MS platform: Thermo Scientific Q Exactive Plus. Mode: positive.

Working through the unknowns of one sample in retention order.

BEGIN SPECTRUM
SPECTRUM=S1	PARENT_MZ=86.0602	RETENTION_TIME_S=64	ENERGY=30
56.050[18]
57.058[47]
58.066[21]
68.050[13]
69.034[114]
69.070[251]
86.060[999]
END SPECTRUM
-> Likely formula C4H7NO ([M+H]+, ion C4H8NO+). The spectrum may be mixed.

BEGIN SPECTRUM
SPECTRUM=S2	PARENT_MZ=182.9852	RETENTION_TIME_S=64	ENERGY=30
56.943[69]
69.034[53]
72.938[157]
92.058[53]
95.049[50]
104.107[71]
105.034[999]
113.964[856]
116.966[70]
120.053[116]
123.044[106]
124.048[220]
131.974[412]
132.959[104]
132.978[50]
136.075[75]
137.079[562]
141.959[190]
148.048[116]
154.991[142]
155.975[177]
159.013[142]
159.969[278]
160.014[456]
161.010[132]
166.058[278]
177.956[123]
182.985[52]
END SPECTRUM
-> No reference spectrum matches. No confident formula. The spectrum may be mixed.

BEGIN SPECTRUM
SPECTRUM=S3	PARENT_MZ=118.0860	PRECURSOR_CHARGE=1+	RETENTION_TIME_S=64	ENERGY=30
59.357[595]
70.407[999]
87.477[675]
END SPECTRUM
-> Best ion formula, uncertain: C5H12NO2+. This scan alone may not settle the call. Much of the strong signal is not assigned to this ion.

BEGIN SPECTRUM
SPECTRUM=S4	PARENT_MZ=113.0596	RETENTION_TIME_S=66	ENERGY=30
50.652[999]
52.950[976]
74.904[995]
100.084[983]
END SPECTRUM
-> Best ion formula, uncertain: C6H9O2+. Much of the strong signal is not assigned to this ion. The spectrum may be mixed.

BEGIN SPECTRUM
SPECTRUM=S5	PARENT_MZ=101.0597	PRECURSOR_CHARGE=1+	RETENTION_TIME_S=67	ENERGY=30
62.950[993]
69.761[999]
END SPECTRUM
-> Best ion formula, uncertain: C5H9O2+. This scan alone may not settle the call. Much of the strong signal is not assigned to this ion.

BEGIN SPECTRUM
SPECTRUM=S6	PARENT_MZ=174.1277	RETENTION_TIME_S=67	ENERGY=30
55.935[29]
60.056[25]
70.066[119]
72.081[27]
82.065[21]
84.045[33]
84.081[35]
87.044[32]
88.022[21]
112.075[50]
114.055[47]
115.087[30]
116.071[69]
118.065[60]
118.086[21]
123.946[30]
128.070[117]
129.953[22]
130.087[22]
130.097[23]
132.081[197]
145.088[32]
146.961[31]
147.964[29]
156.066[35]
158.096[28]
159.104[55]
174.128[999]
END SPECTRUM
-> The ion is C12H16N+.

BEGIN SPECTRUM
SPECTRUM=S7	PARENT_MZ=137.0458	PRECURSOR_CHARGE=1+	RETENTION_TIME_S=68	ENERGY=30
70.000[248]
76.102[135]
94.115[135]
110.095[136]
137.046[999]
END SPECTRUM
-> Best ion formula, uncertain: C5H5N4O+.

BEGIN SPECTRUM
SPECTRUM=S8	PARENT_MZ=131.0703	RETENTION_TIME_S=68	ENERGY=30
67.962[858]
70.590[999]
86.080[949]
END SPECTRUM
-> Best ion formula, uncertain: C6H11O3+. This scan alone may not settle the call. Much of the strong signal is not assigned to this ion. The spectrum may be mixed.

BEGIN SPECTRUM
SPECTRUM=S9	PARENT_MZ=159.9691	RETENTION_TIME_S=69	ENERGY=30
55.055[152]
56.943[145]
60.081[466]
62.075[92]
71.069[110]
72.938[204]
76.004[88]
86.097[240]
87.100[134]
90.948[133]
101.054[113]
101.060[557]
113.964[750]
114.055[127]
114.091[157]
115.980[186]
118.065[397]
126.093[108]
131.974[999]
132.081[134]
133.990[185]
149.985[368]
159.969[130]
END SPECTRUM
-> Reads as iron adduct ion (FeC3H6NO3+). The spectrum may be mixed.

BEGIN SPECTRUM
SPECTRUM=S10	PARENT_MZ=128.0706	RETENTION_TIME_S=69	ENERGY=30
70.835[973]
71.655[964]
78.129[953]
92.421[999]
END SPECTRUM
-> Best ion formula, uncertain: C6H10NO2+. This scan alone may not settle the call. Much of the strong signal is not assigned to this ion. The spectrum may be mixed.

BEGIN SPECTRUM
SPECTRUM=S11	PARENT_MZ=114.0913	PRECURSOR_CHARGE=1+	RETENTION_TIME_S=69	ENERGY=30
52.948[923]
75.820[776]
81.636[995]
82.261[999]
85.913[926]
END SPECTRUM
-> The ion is C6H12NO+. This scan alone may not settle the call. Much of the strong signal is not assigned to this ion.

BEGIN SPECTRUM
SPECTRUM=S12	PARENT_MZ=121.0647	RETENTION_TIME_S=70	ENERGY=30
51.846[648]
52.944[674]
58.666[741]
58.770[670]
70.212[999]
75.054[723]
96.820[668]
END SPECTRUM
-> Best ion formula, uncertain: C8H9O+. This scan alone may not settle the call. Much of the strong signal is not assigned to this ion. The spectrum may be mixed.

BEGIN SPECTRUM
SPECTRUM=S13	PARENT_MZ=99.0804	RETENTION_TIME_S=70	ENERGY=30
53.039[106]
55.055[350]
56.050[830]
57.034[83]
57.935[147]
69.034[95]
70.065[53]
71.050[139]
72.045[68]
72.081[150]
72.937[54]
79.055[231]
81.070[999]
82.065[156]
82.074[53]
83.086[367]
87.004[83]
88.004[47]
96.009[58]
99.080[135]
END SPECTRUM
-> Likely formula C6H10O ([M+H]+, ion C6H11O+). The spectrum may be mixed.

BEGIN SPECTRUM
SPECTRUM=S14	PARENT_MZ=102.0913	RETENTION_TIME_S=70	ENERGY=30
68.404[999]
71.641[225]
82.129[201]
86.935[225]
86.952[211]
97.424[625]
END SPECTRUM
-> Best ion formula, uncertain: C5H12NO+. This scan alone may not settle the call. Much of the strong signal is not assigned to this ion. The spectrum may be mixed.

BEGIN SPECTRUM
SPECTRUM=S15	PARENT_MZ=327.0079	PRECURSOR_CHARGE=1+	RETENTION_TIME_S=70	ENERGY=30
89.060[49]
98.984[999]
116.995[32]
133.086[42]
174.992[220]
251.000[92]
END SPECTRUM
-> Best ion formula, uncertain: C9H19Cl3O4P+.
Chance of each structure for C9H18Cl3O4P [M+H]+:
  Tris(2-chloropropyl) phosphate, CC(Cl)COP(=O)(OCC(C)Cl)OCC(C)Cl: 0.19
  Tris(1-chloro-2-propyl)phosphate, CC(CCl)OP(=O)(OC(C)CCl)OC(C)CCl: 0.17
  bis(1-chloropropan-2-yl) 2-chloropropyl phosphate, CC(Cl)COP(=O)(OC(C)CCl)OC(C)CCl: 0.06
  1-chloropropan-2-yl bis(2-chloropropyl) phosphate, CC(Cl)COP(=O)(OCC(C)Cl)OC(C)CCl: 0.04
  Tris(3-chloropropyl) phosphate, O=P(OCCCCl)(OCCCCl)OCCCCl: 0.04
  something else: 0.50

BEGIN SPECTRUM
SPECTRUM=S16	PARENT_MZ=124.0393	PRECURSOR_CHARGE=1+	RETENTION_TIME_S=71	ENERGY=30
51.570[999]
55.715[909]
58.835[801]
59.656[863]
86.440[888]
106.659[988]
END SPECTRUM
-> Best ion formula, uncertain: C6H6NO2+. This scan alone may not settle the call. Much of the strong signal is not assigned to this ion.

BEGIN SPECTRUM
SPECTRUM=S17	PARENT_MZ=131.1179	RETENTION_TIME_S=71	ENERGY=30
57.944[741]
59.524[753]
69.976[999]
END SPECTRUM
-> Best ion formula, uncertain: C6H15N2O+. This scan alone may not settle the call. Much of the strong signal is not assigned to this ion. The spectrum may be mixed.

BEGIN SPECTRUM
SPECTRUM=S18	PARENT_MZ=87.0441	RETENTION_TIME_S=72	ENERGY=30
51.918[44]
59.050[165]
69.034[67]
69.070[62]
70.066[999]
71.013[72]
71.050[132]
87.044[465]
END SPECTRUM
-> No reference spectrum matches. No confident formula. Neutral losses: CO to 59.050. Low-mass fragments fit 71.050 C4H7O+, 71.013 C3H3O2+, 69.034 C4H5O+, 59.050 C3H7O+.

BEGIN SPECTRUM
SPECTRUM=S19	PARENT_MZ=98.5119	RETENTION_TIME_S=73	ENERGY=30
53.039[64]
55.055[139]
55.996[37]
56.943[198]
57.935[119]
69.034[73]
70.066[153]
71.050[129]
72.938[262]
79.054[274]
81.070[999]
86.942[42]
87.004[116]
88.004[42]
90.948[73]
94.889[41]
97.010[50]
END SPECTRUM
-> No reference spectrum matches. No confident formula. The spectrum may be mixed.
